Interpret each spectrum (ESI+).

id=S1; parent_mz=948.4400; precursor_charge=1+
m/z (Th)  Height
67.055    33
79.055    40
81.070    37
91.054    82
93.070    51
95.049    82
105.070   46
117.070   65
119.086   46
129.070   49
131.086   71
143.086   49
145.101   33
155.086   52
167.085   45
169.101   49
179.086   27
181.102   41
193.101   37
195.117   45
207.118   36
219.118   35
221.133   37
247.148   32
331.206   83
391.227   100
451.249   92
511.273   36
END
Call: By mass alone: 169.101 C13H13+, 155.086 C12H11+, 145.101 C11H13+, 143.086 C11H11+, 131.086 C10H11+, 129.070 C10H9+, 119.086 C9H11+, 117.070 C9H9+, 105.070 C8H9+, 93.070 C7H9+, 91.054 C7H7+, 81.070 C6H9+, 79.055 C6H7+, 67.055 C5H7+. Formula: undetermined. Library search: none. Eluted at 3.8 min.

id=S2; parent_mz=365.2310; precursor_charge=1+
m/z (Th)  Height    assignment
57.070    5         C4H9+
71.086    10        C5H11+
81.070    7         C6H9+
93.070    4         C7H9+
95.086    6         C7H11+
99.081    10        C6H11O+
105.033   9         C7H5O+
107.086   3
109.101   5         C8H13+
139.112   7         C9H15O+
149.060   15        C9H9O2+
163.075   13        C10H11O2+
164.079   7
165.091   5         C10H13O2+
177.089   5         C9H14NaO2+ (loss of C10H20O3)
193.123   75        C12H17O2+ (loss of C7H17NaO3)
194.126   9
197.190   18        C13H25O+ (loss of C6H9NaO4)
198.194   5
211.094   11        C9H16NaO4+ (loss of C10H18O)
249.110   16        C12H18NaO4+ (loss of C7H16O)
249.147   15        C13H22NaO3+ (loss of C6H12O2)
291.195   6
321.205   3
365.231   100       precursor
END
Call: Ion formula probably C19H34NaO5+. This ion alone may not settle the call. Confidence 0.71. Eluted at 3.8 min.

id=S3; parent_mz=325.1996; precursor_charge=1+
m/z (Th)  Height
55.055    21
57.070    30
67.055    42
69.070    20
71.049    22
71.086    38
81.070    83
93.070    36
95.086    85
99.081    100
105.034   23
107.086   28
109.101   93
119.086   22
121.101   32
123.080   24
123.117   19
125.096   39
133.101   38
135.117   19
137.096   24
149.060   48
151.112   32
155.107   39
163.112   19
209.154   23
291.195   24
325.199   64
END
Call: By mass alone: 135.117 C10H15+, 133.101 C10H13+, 123.117 C9H15+, 121.101 C9H13+, 119.086 C9H11+, 109.101 C8H13+, 107.086 C8H11+, 95.086 C7H11+, 93.070 C7H9+, 81.070 C6H9+, 71.086 C5H11+, 71.049 C4H7O+, 69.070 C5H9+, 67.055 C5H7+, 57.070 C4H9+, 55.055 C4H7+. Formula candidates: C18H29O5+ 0.46. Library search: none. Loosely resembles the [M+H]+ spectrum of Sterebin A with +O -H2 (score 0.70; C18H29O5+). Eluted at 3.8 min.

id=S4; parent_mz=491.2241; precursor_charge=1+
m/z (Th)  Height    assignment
59.061    1
67.055    1         C5H7+
69.070    2         C5H9+
74.097    1
81.070    1         C6H9+
83.086    2         C6H11+
87.044    1         C4H7O2+
93.070    1         C7H9+
95.049    1         C6H7O+
95.086    3         C7H11+
99.081    1         C6H11O+
105.033   6         C7H5O+
107.086   1         C8H11+
121.102   1         C9H13+
123.080   1         C8H11O+
125.096   4         C8H13O+
135.117   1         C10H15+
149.060   11        C9H9O2+
153.091   1         C9H13O2+
157.084   3         C6H14NaO3+
163.076   7         C10H11O2+
175.076   2         C11H11O2+
261.108   6
271.115   19        C11H20NaO6+
369.188   8         C17H30NaO7+ (loss of C7H6O2)
370.193   1
375.142   11        C18H24NaO7+ (loss of C6H12O2)
491.226   100       precursor
END
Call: Likely formula C24H36O9 ([M+Na]+, ion C24H36NaO9+). Likely class: Benzene and substituted derivatives. Confidence 0.89. Eluted at 3.8 min.

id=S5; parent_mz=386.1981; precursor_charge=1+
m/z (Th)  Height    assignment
57.070    16        C4H9+
67.055    6         C5H7+
81.070    15        C6H9+
95.086    18        C7H11+
105.034   37        C7H5O+
105.070   6         C8H9+
109.102   9         C8H13+
123.044   11        C7H7O2+
123.081   35        C8H11O+
127.112   10        C8H15O+
133.065   9         C9H9O+
141.091   10        C8H13O2+
149.060   8         C9H9O2+
151.075   10        C9H11O2+
154.932   14
161.060   100       C10H9O2+
162.063   9
163.076   53        C10H11O2+
169.086   6         C9H13O3+
172.943   32
181.086   18        C10H13O3+
187.097   8         C9H15O4+ (loss of C13H13NO)
190.954   18
201.149   24        C11H21O3+ (loss of C11H7NO2)
243.123   9         C12H19O5+ (loss of C10H9N)
323.121   11
341.131   37
369.228   20
END
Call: Ion formula probably C22H28NO5+. This ion alone may not settle the call. Confidence 0.51. Eluted at 3.8 min.

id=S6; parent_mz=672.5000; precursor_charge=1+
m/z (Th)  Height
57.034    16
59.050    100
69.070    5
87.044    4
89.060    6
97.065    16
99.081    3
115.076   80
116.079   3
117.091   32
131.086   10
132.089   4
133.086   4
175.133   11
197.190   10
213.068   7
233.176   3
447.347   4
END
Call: By mass alone: 131.086 C10H11+, 89.060 C4H9O2+, 59.050 C3H7O+, 57.034 C3H5O+. Formula candidates: C44H66NO4+ 0.13; C37H71NO7P+ 0.12. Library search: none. Eluted at 3.8 min.

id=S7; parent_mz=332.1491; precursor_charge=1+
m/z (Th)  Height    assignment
105.033   12        C7H5O+
149.060   100       C9H9O2+ (loss of C9H13NO3)
150.063   10
END
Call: [M+NH4]+ of C18H18O5; best candidate, uncertain: Diethylene glycol dibenzoate, O=C(OCCOCCOC(=O)c1ccccc1)c1ccccc1. Likely class: Benzene and substituted derivatives. Confidence 0.70. Eluted at 3.8 min.
Candidates for C18H18O5 [M+NH4]+, with the chance of each: Diethylene glycol dibenzoate, O=C(OCCOCCOC(=O)c1ccccc1)c1ccccc1: 0.70; none of these: 0.30

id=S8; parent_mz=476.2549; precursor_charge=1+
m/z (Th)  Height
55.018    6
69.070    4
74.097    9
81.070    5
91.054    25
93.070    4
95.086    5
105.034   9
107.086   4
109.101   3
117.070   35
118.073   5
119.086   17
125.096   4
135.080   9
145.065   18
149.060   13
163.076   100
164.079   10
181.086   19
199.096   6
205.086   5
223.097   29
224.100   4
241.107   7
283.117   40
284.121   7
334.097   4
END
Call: By mass alone: 119.086 C9H11+, 117.070 C9H9+, 91.054 C7H7+, 81.070 C6H9+, 74.097 C4H12N+, 55.018 C3H3O+. Formula: undetermined. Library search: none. Eluted at 3.8 min.

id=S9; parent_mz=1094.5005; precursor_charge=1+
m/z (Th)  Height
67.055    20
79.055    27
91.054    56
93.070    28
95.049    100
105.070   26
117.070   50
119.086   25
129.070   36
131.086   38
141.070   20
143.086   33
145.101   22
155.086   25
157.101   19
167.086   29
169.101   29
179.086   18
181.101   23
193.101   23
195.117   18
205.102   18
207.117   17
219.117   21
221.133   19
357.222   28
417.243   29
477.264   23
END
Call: By mass alone: 169.101 C13H13+, 157.101 C12H13+, 155.086 C12H11+, 145.101 C11H13+, 143.086 C11H11+, 141.070 C11H9+, 131.086 C10H11+, 129.070 C10H9+, 119.086 C9H11+, 117.070 C9H9+, 105.070 C8H9+, 93.070 C7H9+, 91.054 C7H7+, 79.055 C6H7+, 67.055 C5H7+. Formula: undetermined. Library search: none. Eluted at 3.8 min.

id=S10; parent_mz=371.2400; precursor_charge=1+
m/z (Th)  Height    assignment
55.055    20        C4H7+
57.070    100       C4H9+
67.055    19        C5H7+
79.054    8         C6H7+
81.070    11        C6H9+
83.086    24        C6H11+
93.070    17        C7H9+
95.086    7         C7H11+
97.101    65        C7H13+
98.105    6
105.034   9         C7H5O+
107.086   23        C8H11+
109.101   19        C8H13+
111.080   7         C7H11O+
121.065   9         C8H9O+
123.081   11        C8H11O+
125.096   80        C8H13O+
126.100   7
127.112   44        C8H15O+
135.080   6         C9H11O+
149.060   13        C9H9O2+
167.071   27        C9H11O3+
171.102   11        C9H15O3+
189.112   45        C9H17O4+ (loss of C11H18O2)
195.066   20        C10H11O4+ (loss of C10H24O2)
213.076   9         C10H13O5+ (loss of C10H22O)
227.128   20        C12H19O4+ (loss of C8H16O2)
371.243   45        precursor
END
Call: Ion formula probably C20H35O6+. Confidence 0.88. Eluted at 3.8 min.

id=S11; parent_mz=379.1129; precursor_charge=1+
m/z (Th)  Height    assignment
105.034   3
149.060   19        C9H9O2+
150.063   15
151.065   8
337.105   100       C18H18NaO5+ (loss of C2H2O)
338.108   29
339.111   4
END
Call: Likely formula C20H20O6 ([M+Na]+, ion C20H20NaO6+). Confidence 0.89. Eluted at 3.8 min.

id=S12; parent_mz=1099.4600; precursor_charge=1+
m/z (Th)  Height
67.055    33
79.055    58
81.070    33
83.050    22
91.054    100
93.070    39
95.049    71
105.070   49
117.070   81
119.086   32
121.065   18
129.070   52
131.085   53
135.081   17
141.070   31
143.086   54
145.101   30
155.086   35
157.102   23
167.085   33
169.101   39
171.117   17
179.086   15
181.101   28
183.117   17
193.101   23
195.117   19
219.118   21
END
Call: By mass alone: 171.117 C13H15+, 169.101 C13H13+, 157.102 C12H13+, 155.086 C12H11+, 145.101 C11H13+, 143.086 C11H11+, 141.070 C11H9+, 135.081 C9H11O+, 131.085 C10H11+, 129.070 C10H9+, 119.086 C9H11+, 117.070 C9H9+, 105.070 C8H9+, 93.070 C7H9+, 91.054 C7H7+, 83.050 C5H7O+, 81.070 C6H9+, 79.055 C6H7+, 67.055 C5H7+. Formula: undetermined. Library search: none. Eluted at 3.9 min.

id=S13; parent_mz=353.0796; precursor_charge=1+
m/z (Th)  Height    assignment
57.070    21        C4H9+
67.055    18        C5H7+
71.086    23        C5H11+
81.070    33        C6H9+
93.070    24        C7H9+
95.086    31        C7H11+
99.080    28        C6H11O+
103.075   40        C5H11O2+
105.034   31        C7H5O+
105.070   8         C8H9+
107.086   20        C8H11+
109.101   22        C8H13+
125.096   14        C8H13O+
131.085   12        C10H11+
135.117   16
142.939   23
149.060   100       C9H9O2+
149.133   15
150.063   68
151.112   8
163.075   8         C10H11O2+ (loss of C5H6N2O4S)
173.132   13        C13H17+ (loss of C2N2O6S)
230.140   8
231.139   17
243.211   16
261.222   28
311.127   38
353.080   27        precursor
END
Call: Ion formula probably C15H17N2O6S+. The call may need more than this one scan. Confidence 0.50. Eluted at 3.9 min.

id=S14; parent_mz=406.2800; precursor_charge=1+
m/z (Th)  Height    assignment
55.055    5         C4H7+
57.070    38        C4H9+
67.055    7         C5H7+
81.070    3
83.086    7         C6H11+
97.101    30        C7H13+
105.034   5         C7H5O+
107.086   8         C8H11+
109.101   10        C8H13+
125.096   46        C8H13O+
126.099   3
127.112   27        C8H15O+
135.080   5         C9H11O+
143.107   3
149.060   14        C9H9O2+
153.091   4         C9H13O2+
171.102   12        C9H15O3+
189.112   41        C9H17O4+
190.116   3
201.149   55        C11H21O3+
202.152   7
227.128   69
228.131   8
245.138   29        C12H21O5+ (loss of C8H19NO2)
246.142   4
371.243   100       C20H35O6+ (loss of H2O + NH3)
372.247   23
END
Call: Ion formula probably C20H40NO7+. Eluted at 3.9 min.

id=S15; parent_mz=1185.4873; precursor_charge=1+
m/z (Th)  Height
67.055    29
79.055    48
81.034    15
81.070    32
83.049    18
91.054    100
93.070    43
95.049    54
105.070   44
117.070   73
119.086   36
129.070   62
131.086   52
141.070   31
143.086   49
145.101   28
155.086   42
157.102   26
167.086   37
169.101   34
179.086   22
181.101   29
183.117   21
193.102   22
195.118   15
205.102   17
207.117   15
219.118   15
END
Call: By mass alone: 169.101 C13H13+, 157.102 C12H13+, 155.086 C12H11+, 145.101 C11H13+, 143.086 C11H11+, 141.070 C11H9+, 131.086 C10H11+, 129.070 C10H9+, 119.086 C9H11+, 117.070 C9H9+, 105.070 C8H9+, 93.070 C7H9+, 91.054 C7H7+, 83.049 C5H7O+, 81.070 C6H9+, 81.034 C5H5O+, 79.055 C6H7+, 67.055 C5H7+. Formula: undetermined. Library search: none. Eluted at 3.9 min.

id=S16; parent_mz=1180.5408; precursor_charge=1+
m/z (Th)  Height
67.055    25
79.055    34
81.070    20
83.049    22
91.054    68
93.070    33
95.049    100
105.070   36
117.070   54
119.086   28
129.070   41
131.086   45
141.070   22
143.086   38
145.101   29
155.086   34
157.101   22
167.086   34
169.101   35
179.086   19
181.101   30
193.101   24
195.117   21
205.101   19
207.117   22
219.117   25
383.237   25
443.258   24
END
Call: By mass alone: 169.101 C13H13+, 157.101 C12H13+, 155.086 C12H11+, 145.101 C11H13+, 143.086 C11H11+, 141.070 C11H9+, 131.086 C10H11+, 129.070 C10H9+, 119.086 C9H11+, 117.070 C9H9+, 105.070 C8H9+, 93.070 C7H9+, 91.054 C7H7+, 83.049 C5H7O+, 81.070 C6H9+, 79.055 C6H7+, 67.055 C5H7+. Formula: undetermined. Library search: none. Eluted at 3.9 min.

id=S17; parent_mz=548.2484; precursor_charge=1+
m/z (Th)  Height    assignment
59.050    22        C3H7O+
81.070    5         C6H9+
83.086    3
89.060    8         C4H9O2+
95.086    5         C7H11+
97.101    6         C7H13+
105.034   22        C7H5O+
109.101   6         C8H13+
117.091   14        C6H13O2+
125.096   10        C8H13O+
149.060   100       C9H9O2+
150.063   9
163.076   81        C10H11O2+
164.079   7
193.086   16        C11H13O3+
227.128   3
293.102   6         C15H17O6+
492.404   20
493.410   9
END
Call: Ion formula probably C28H38NO10+. Confidence 0.57. Eluted at 3.9 min.
Candidates for C28H34O10 [M+NH4]+, with the chance of each: bis[2-(2-benzoyloxyethoxy)ethyl] hexanedioate, O=C(CCCCC(=O)OCCOCCOC(=O)c1ccccc1)OCCOCCOC(=O)c1ccccc1: 0.30; none of these: 0.70

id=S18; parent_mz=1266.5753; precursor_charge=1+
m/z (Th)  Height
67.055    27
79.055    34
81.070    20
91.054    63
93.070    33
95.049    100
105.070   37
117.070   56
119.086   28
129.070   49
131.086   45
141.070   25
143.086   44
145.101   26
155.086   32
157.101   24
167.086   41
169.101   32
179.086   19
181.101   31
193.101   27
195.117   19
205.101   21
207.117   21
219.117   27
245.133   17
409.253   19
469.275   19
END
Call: By mass alone: 169.101 C13H13+, 157.101 C12H13+, 155.086 C12H11+, 145.101 C11H13+, 143.086 C11H11+, 141.070 C11H9+, 131.086 C10H11+, 129.070 C10H9+, 119.086 C9H11+, 117.070 C9H9+, 105.070 C8H9+, 93.070 C7H9+, 91.054 C7H7+, 81.070 C6H9+, 79.055 C6H7+, 67.055 C5H7+. Formula: undetermined. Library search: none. Eluted at 3.9 min.

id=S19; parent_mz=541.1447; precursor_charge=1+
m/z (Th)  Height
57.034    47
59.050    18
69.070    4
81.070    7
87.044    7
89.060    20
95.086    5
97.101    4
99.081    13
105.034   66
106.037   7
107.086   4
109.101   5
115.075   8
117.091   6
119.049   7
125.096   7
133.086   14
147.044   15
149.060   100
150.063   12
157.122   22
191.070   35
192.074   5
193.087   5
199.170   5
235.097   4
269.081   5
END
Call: By mass alone: 125.096 C8H13O+, 117.091 C6H13O2+, 109.101 C8H13+, 95.086 C7H11+, 89.060 C4H9O2+, 87.044 C4H7O2+, 81.070 C6H9+, 59.050 C3H7O+, 57.034 C3H5O+. Formula: undetermined. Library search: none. Eluted at 4.0 min.

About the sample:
Organism or sample type: Homo sapiens
Instrument: Q Exactive
Extract: ethanol-water (9:1)
Method: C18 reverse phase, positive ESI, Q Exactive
Material: oral cavity swab
Time: day 6
Repository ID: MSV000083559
